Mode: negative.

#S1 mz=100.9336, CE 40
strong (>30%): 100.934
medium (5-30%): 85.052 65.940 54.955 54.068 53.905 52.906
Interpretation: Reads as inorganic or metal-containing ion. Observed at 718 s.

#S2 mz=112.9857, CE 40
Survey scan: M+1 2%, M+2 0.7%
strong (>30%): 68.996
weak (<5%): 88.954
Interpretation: C2F3O2-; most likely C2HF3O2 as [M-H]-. No structure assigned. Likely class: Carboxylic acids and derivatives. This scan alone may not settle the call. Observed at 721 s.
Fragment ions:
- 68.996: CF3-
Ranked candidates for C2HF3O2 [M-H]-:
- 0.44 Trifluoroacetic acid, O=C(O)C(F)(F)F
- 0.10 2,2-difluoro-2-hydroxyacetyl fluoride, O=C(F)C(O)(F)F
- 0.04 3,3,4-trifluorodioxetane, FC1OOC1(F)F
- 0.42 not listed

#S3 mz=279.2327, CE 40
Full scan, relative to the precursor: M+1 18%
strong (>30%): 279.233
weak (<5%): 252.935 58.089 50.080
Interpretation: Ion formula probably C18H31O2-. Observed at 722 s.

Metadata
Organism or sample type: Homo sapiens
Acquired on: Thermo Q Exactive HF-X Orbitrap
Preparation in this study: Cells extracted with methanol:acetonitrile:water (2:2:1), dried, reconstituted in 50% methanol; UPLC BEH C18, positive and negative ESI, Q Exactive HF-X, full scan 70-1050 m/z with data-dependent MS/MS.
Sample metadata: method: reversed phase C18, negative mode; treatment: beta-glucan plus physiologic carbon sources; material: monocytes (cultured cells); chromatography: Reversed phase; ACQUITY UPLC BEH C18 (100 x 2.1mm,1.7um); sample source: Cultured cells
Project: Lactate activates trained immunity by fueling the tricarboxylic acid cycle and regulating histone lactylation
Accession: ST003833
